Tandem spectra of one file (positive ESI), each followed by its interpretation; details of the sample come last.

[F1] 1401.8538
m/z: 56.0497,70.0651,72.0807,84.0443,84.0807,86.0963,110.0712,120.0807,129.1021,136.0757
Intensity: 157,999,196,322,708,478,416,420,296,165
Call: Ion formula probably C72H114N13O15+. What was isolated is the M+1 isotope of that ion. Confidence 0.81. Elutes at 5.0 min.

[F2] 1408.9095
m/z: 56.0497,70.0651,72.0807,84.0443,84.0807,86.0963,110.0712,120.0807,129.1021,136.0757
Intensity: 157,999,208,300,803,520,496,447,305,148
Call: By mass alone: 136.0757 C8H10NO+, 129.1021 C6H13N2O+, 110.0712 C5H8N3+, 86.0963 C5H12N+, 84.0807 C5H10N+, 84.0443 C4H6NO+, 72.0807 C4H10N+, 70.0651 C4H8N+, 56.0497 C3H6N+. Often a marker: 110.0712 (histidine immonium), 86.0963 (leucine or isoleucine immonium), 84.0807 (lysine or pipecolate immonium); isomers are possible. Elutes at 4.9 min.

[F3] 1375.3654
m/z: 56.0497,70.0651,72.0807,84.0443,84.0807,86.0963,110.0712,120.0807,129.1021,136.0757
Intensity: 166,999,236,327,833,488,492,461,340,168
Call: By mass alone: 136.0757 C8H10NO+, 129.1021 C6H13N2O+, 110.0712 C5H8N3+, 86.0963 C5H12N+, 84.0807 C5H10N+, 84.0443 C4H6NO+, 72.0807 C4H10N+, 70.0651 C4H8N+, 56.0497 C3H6N+. Often a marker: 136.0757 (tyrosine immonium), 110.0712 (histidine immonium), 86.0963 (leucine or isoleucine immonium); isomers are possible. Elutes at 4.9 min.

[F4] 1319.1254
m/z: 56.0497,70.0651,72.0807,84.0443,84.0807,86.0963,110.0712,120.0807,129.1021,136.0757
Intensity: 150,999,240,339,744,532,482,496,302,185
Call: By mass alone: 136.0757 C8H10NO+, 129.1021 C6H13N2O+, 110.0712 C5H8N3+, 86.0963 C5H12N+, 84.0807 C5H10N+, 84.0443 C4H6NO+, 72.0807 C4H10N+, 70.0651 C4H8N+, 56.0497 C3H6N+. Often a marker: 136.0757 (tyrosine immonium), 110.0712 (histidine immonium), 86.0963 (leucine or isoleucine immonium); isomers are possible. Elutes at 5.0 min.

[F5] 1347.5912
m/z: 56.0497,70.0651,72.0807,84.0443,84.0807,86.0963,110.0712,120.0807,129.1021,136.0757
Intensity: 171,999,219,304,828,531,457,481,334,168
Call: By mass alone: 136.0757 C8H10NO+, 129.1021 C6H13N2O+, 110.0712 C5H8N3+, 86.0963 C5H12N+, 84.0807 C5H10N+, 84.0443 C4H6NO+, 72.0807 C4H10N+, 70.0651 C4H8N+, 56.0497 C3H6N+. Often a marker: 136.0757 (tyrosine immonium), 110.0712 (histidine immonium), 86.0963 (leucine or isoleucine immonium); isomers are possible. Elutes at 5.0 min.

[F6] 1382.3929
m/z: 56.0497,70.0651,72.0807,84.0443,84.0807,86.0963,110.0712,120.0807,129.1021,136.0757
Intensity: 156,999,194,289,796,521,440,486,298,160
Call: By mass alone: 136.0757 C8H10NO+, 129.1021 C6H13N2O+, 110.0712 C5H8N3+, 86.0963 C5H12N+, 84.0807 C5H10N+, 84.0443 C4H6NO+, 72.0807 C4H10N+, 70.0651 C4H8N+, 56.0497 C3H6N+. Often a marker: 136.0757 (tyrosine immonium), 110.0712 (histidine immonium), 86.0963 (leucine or isoleucine immonium); isomers are possible. Elutes at 5.0 min.

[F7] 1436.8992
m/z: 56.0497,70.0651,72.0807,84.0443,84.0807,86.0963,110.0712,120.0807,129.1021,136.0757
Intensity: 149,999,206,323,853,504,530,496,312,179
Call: By mass alone: 136.0757 C8H10NO+, 129.1021 C6H13N2O+, 110.0712 C5H8N3+, 86.0963 C5H12N+, 84.0807 C5H10N+, 84.0443 C4H6NO+, 72.0807 C4H10N+, 70.0651 C4H8N+, 56.0497 C3H6N+. Often a marker: 136.0757 (tyrosine immonium), 110.0712 (histidine immonium), 86.0963 (leucine or isoleucine immonium); isomers are possible. Elutes at 4.9 min.

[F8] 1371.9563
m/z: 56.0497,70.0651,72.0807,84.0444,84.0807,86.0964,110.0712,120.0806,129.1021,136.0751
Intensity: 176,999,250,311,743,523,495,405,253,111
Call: By mass alone: 129.1021 C6H13N2O+, 110.0712 C5H8N3+, 86.0964 C5H12N+, 84.0807 C5H10N+, 84.0444 C4H6NO+, 72.0807 C4H10N+, 70.0651 C4H8N+, 56.0497 C3H6N+. Often a marker: 110.0712 (histidine immonium), 86.0964 (leucine or isoleucine immonium), 84.0807 (lysine or pipecolate immonium); isomers are possible. Elutes at 5.0 min.

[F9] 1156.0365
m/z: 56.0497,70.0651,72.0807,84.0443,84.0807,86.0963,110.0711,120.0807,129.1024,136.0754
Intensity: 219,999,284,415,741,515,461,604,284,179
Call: By mass alone: 136.0754 C8H10NO+, 129.1024 C6H13N2O+, 110.0711 C5H8N3+, 86.0963 C5H12N+, 84.0807 C5H10N+, 84.0443 C4H6NO+, 72.0807 C4H10N+, 70.0651 C4H8N+, 56.0497 C3H6N+. Often a marker: 136.0754 (tyrosine immonium), 110.0711 (histidine immonium), 86.0963 (leucine or isoleucine immonium); isomers are possible. Elutes at 4.9 min.

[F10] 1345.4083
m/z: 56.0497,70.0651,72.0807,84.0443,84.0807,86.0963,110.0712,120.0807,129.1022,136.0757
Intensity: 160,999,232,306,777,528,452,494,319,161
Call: By mass alone: 136.0757 C8H10NO+, 129.1022 C6H13N2O+, 110.0712 C5H8N3+, 86.0963 C5H12N+, 84.0807 C5H10N+, 84.0443 C4H6NO+, 72.0807 C4H10N+, 70.0651 C4H8N+, 56.0497 C3H6N+. Often a marker: 136.0757 (tyrosine immonium), 110.0712 (histidine immonium), 86.0963 (leucine or isoleucine immonium); isomers are possible. Elutes at 4.9 min.

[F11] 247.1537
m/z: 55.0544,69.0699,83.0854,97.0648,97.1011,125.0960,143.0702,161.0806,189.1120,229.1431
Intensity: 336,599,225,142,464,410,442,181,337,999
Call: Tentatively 9-(3-hydroxypropoxy)-9-oxononanoic acid, O=C(O)CCCCCCCC(=O)OCCCO (C12H22O5, [M+H]+). Confidence 0.56. Elutes at 5.0 min.
Peak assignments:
- m/z 55.0544 C4H7+
- m/z 69.0699 C5H9+
- m/z 83.0854 C6H11+
- m/z 97.0648 C6H9O+
- m/z 97.1011 C7H13+
- m/z 125.0960 C8H13O+
- m/z 143.0702 C7H11O3+
- m/z 161.0806 C7H13O4+ (loss of C5H10O)
- m/z 189.1120 C9H17O4+ (loss of C3H6O)
- m/z 229.1431 C12H21O4+ (loss of H2O)
Candidates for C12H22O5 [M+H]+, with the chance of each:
- 9-(3-hydroxypropoxy)-9-oxononanoic acid, O=C(O)CCCCCCCC(=O)OCCCO (56%)
- 7-(5-hydroxypentoxy)-7-oxoheptanoic acid, O=C(O)CCCCCC(=O)OCCCCCO (8%)
- 9-(2-hydroxypropoxy)-9-oxononanoic acid, CC(O)COC(=O)CCCCCCCC(=O)O (4%)
- something else (32%)

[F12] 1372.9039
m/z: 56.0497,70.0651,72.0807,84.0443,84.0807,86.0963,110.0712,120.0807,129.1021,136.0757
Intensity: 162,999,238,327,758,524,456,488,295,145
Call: By mass alone: 136.0757 C8H10NO+, 129.1021 C6H13N2O+, 110.0712 C5H8N3+, 86.0963 C5H12N+, 84.0807 C5H10N+, 84.0443 C4H6NO+, 72.0807 C4H10N+, 70.0651 C4H8N+, 56.0497 C3H6N+. Often a marker: 110.0712 (histidine immonium), 86.0963 (leucine or isoleucine immonium), 84.0807 (lysine or pipecolate immonium); isomers are possible. Elutes at 5.0 min.

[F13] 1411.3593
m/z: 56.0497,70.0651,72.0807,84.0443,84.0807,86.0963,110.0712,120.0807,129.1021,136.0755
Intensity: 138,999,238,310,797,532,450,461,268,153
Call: By mass alone: 136.0755 C8H10NO+, 129.1021 C6H13N2O+, 110.0712 C5H8N3+, 86.0963 C5H12N+, 84.0807 C5H10N+, 84.0443 C4H6NO+, 72.0807 C4H10N+, 70.0651 C4H8N+, 56.0497 C3H6N+. Often a marker: 136.0755 (tyrosine immonium), 110.0712 (histidine immonium), 86.0963 (leucine or isoleucine immonium); isomers are possible. Elutes at 4.9 min.

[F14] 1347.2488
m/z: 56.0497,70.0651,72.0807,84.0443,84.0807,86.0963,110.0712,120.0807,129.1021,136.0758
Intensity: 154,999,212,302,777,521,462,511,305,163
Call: By mass alone: 136.0758 C8H10NO+, 129.1021 C6H13N2O+, 110.0712 C5H8N3+, 86.0963 C5H12N+, 84.0807 C5H10N+, 84.0443 C4H6NO+, 72.0807 C4H10N+, 70.0651 C4H8N+, 56.0497 C3H6N+. Often a marker: 136.0758 (tyrosine immonium), 110.0712 (histidine immonium), 86.0963 (leucine or isoleucine immonium); isomers are possible. Elutes at 5.0 min.

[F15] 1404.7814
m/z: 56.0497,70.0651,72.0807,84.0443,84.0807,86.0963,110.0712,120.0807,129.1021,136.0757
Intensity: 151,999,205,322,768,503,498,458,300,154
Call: By mass alone: 136.0757 C8H10NO+, 129.1021 C6H13N2O+, 110.0712 C5H8N3+, 86.0963 C5H12N+, 84.0807 C5H10N+, 84.0443 C4H6NO+, 72.0807 C4H10N+, 70.0651 C4H8N+, 56.0497 C3H6N+. Often a marker: 136.0757 (tyrosine immonium), 110.0712 (histidine immonium), 86.0963 (leucine or isoleucine immonium); isomers are possible. Elutes at 5.0 min.

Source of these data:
Species: Mus musculus
MS platform: Q Exactive
Preparation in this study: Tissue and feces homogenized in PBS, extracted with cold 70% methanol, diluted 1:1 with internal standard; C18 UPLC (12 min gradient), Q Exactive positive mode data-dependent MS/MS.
Material: blood serum
Genotype: wild type
Extract: 70% methanol
Project: BAAT knockout mouse metabolome
